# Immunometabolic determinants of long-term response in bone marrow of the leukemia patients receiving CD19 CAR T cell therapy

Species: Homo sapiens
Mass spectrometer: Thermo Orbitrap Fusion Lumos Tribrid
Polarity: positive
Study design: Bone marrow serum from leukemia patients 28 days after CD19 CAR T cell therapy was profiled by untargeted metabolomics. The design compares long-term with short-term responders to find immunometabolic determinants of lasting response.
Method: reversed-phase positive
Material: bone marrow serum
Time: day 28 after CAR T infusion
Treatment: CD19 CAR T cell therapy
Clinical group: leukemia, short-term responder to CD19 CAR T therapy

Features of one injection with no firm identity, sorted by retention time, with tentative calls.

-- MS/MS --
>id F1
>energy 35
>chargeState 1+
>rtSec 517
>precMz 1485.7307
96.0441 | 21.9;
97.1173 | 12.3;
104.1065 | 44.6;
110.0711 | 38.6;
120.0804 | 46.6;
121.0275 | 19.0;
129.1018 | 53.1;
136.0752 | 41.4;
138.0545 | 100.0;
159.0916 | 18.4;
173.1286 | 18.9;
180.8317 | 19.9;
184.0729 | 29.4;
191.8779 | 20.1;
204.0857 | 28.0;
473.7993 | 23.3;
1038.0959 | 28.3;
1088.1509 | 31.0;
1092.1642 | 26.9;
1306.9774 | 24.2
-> Formula: undetermined. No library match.

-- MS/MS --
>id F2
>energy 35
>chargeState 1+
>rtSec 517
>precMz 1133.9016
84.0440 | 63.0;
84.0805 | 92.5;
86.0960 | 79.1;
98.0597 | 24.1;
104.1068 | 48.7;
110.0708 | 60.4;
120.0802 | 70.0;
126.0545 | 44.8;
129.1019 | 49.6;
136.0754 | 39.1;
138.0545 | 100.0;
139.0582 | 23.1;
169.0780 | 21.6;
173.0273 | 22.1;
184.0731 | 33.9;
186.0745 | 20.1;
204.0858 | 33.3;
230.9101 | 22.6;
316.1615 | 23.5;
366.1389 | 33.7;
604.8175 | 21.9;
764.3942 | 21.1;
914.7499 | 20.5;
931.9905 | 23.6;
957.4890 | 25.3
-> Formula: undetermined. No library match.

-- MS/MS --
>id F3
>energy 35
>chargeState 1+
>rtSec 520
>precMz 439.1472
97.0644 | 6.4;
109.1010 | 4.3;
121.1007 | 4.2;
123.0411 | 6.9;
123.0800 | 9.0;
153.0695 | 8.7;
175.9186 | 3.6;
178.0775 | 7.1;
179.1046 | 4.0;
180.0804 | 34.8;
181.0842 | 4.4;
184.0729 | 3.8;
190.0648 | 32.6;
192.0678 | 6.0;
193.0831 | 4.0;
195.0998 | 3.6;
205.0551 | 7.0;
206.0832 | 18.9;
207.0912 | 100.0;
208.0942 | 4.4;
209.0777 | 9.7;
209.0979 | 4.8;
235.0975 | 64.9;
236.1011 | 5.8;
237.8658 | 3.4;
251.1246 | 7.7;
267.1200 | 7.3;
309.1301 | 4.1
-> Formula: undetermined. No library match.

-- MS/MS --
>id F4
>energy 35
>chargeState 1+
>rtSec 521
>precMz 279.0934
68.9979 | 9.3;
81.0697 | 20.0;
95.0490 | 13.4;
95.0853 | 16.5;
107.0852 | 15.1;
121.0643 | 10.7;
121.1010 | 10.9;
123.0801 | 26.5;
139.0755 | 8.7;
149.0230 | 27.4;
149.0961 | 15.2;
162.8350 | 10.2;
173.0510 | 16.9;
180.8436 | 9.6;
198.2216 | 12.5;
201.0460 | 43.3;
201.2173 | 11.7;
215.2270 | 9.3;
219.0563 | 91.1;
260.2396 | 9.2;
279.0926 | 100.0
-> Losses from the precursor: C6H6 to 201.0460. Ion formula probably C18H16OP+.

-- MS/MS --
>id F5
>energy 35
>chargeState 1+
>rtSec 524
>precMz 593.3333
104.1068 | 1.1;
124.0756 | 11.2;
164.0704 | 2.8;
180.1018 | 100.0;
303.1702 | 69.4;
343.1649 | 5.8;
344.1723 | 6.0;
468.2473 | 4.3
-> Likely Urobilinogen, CCC1=C(C)C(Cc2[nH]c(Cc3[nH]c(CC4NC(=O)C(C)=C4CC)c(C)c3CCC(=O)O)c(CCC(=O)O)c2C)NC1=O (C33H44N4O6, [M+H]+).
Candidates for C33H44N4O6 [M+H]+, with the chance of each: Urobilinogen, CCC1=C(C)C(Cc2[nH]c(Cc3[nH]c(CC4NC(=O)C(C)=C4CC)c(C)c3CCC(=O)O)c(CCC(=O)O)c2C)NC1=O (70%); CCC1=C(C)C(Cc2[nH]c(Cc3[nH]c(CC4NC(=O)C(CC)=C4C)c(C)c3CCC(=O)O)c(CCC(=O)O)c2C)NC1=O (6%); something else (24%)

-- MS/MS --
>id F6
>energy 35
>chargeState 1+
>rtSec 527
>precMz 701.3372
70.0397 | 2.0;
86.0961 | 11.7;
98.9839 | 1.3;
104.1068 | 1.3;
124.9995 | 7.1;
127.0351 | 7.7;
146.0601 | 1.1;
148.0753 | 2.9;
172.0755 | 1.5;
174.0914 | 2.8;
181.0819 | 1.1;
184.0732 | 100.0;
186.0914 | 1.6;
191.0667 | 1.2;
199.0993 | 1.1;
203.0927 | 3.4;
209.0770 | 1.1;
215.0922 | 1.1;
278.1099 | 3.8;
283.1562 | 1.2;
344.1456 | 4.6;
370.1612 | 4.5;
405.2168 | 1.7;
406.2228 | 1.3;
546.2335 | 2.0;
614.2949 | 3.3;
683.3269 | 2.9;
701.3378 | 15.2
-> Formula: undetermined. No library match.

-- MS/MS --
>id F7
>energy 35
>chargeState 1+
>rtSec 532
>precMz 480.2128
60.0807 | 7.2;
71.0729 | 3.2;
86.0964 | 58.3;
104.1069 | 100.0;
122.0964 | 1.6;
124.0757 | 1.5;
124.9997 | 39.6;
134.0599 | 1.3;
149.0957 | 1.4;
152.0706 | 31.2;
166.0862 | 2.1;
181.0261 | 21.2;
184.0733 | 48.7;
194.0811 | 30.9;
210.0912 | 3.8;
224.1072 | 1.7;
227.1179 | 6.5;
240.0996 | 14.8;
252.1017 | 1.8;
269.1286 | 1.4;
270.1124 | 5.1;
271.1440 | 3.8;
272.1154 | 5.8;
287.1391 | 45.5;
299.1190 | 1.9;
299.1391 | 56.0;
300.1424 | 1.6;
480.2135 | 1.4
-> Formula: undetermined. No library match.

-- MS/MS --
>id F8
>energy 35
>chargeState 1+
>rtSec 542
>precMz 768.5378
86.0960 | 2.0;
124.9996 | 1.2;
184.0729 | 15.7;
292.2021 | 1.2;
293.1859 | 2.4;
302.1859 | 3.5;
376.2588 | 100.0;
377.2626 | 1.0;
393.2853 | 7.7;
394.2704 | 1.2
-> [2M+NH4]+ of C21H33N3O3; best candidate, uncertain: CC(C)(C)C(=O)Nc1cc(NC(=O)C(C)(C)C)cc(NC(=O)C(C)(C)C)c1. Another ion of the same compound would help confirm this.
